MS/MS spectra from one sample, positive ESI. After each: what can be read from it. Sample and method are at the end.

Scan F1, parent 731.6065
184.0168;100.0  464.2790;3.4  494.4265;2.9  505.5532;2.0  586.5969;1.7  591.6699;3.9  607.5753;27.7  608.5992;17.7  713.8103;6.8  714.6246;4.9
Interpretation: Tentative composition C41H84N2O6P+. A better scan would help confirm this. RT = 53.5 min

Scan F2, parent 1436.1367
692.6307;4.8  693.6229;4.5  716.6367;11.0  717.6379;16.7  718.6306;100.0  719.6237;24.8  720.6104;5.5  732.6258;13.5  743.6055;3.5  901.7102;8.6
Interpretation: Tentative composition C80H161N2O14P2+. This ion alone may not settle the call. Some main peaks are unassigned, so the spectrum may be mixed. RT = 53.2 min

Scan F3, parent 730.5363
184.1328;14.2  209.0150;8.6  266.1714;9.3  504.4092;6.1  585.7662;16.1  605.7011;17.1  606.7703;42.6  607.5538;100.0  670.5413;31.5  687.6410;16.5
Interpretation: Tentative composition C40H77NO8P+. A better scan would help confirm this. RT = 53.5 min

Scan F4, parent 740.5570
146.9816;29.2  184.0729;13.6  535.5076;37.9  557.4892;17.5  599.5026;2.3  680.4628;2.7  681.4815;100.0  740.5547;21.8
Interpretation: A weak lead: PC O-32:1, C40H80NO7P, [M+Na]+. Confidence 0.55. RT = 53.3 min.
Fragment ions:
146.9816: C2H5NaO4P+
557.4892: C35H66NaO3+
681.4815: C37H71NaO7P+
740.5547: C40H80NNaO7P+ precursor

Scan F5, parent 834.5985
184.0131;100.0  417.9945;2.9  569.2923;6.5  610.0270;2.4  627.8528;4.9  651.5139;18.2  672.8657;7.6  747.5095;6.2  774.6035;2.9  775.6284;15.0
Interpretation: Tentative composition C48H85NO8P+. A better scan would help confirm this. Confidence 0.67. RT = 53.1 min

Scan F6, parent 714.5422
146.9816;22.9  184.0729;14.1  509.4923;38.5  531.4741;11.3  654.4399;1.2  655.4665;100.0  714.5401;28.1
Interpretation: Probably PC O-30:0, C38H78NO7P, as [M+Na]+. Confidence 0.89. RT = 52.8 min.
Fragment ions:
146.9816: C2H5NaO4P+
509.4923: C33H65O3+
655.4665: C35H69NaO7P+
714.5401: C38H78NNaO7P+ precursor

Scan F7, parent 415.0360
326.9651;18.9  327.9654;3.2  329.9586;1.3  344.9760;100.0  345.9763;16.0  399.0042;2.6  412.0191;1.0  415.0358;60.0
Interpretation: Likely inorganic or metal-containing ion. Confidence 0.80. RT = 53.7 min

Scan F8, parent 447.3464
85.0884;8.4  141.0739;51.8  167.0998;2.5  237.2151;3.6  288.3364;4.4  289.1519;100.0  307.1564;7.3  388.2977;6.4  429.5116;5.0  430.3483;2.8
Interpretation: Tentative composition C28H47O4+. A better scan would help confirm this. Some main peaks are unassigned, so the spectrum may be mixed. RT = 53.2 min

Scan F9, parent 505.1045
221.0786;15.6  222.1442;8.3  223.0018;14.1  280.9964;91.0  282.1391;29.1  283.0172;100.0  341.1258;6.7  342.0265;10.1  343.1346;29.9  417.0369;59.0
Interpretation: Likely siloxane background ion. A better scan would help confirm this. Confidence 0.93. RT = 53.7 min

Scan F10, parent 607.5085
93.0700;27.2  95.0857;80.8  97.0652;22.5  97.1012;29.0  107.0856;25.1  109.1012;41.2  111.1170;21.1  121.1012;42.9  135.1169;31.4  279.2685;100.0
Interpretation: Tentative composition C41H67O3+. RT = 52.9 min.
Fragment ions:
93.0700: C7H9+
95.0857: C7H11+
97.0652: C6H9O+
97.1012: C7H13+
107.0856: C8H11+
109.1012: C8H13+
111.1170: C8H15+
121.1012: C9H13+
135.1169: C10H15+
279.2685: C19H35O+

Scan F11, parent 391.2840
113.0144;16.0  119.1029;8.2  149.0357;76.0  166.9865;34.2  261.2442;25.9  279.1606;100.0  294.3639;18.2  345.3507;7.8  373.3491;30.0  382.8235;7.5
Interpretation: Tentative composition C24H39O4+. A better scan would help confirm this. RT = 52.4 min

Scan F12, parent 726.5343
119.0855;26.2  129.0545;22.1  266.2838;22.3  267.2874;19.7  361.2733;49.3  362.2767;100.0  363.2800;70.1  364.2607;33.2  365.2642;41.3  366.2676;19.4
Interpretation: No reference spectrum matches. No confident formula. Small ions: 119.0855 C9H11+. RT = 53.5 min

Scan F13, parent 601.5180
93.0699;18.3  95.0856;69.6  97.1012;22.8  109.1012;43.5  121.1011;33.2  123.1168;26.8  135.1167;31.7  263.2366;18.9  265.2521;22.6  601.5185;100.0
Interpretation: Likely formula C39H70O5 ([M+H-H2O]+, ion C39H69O4+). Confidence 0.84. RT = 52.5 min.
Fragment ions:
93.0699: C7H9+
95.0856: C7H11+
97.1012: C7H13+
109.1012: C8H13+
121.1011: C9H13+
123.1168: C9H15+
135.1167: C10H15+
263.2366: C18H31O+
265.2521: C18H33O+
601.5185: C39H69O4+ precursor

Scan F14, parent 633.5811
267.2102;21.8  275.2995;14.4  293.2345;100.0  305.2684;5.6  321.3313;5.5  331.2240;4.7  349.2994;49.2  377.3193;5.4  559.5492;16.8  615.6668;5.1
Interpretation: Tentative composition C41H77O4+. A better scan would help confirm this. RT = 53.3 min

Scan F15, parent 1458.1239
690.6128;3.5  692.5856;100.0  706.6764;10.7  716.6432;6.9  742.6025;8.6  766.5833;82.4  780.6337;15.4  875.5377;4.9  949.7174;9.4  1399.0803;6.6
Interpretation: Tentative composition C80H160N2NaO14P2+. This ion alone may not settle the call. Some main peaks are unassigned, so the spectrum may be mixed. RT = 53.1 min

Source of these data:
Sample origin: Homo sapiens
Mass spectrometer: LTQ Orbitrap Velos
Study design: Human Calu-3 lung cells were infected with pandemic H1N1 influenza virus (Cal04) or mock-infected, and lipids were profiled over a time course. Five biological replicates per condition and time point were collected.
This injection: method: lipidomics LC-MS/MS, positive mode, C18 column, LTQ Orbitrap Velos; extract: MPLEx chloroform/methanol, organic phase (lipids); time: 36 h; material: cultured lung cells, lipid extract; strain: Calu-3; treatment: pandemic H1N1 influenza virus (Cal04)
Study: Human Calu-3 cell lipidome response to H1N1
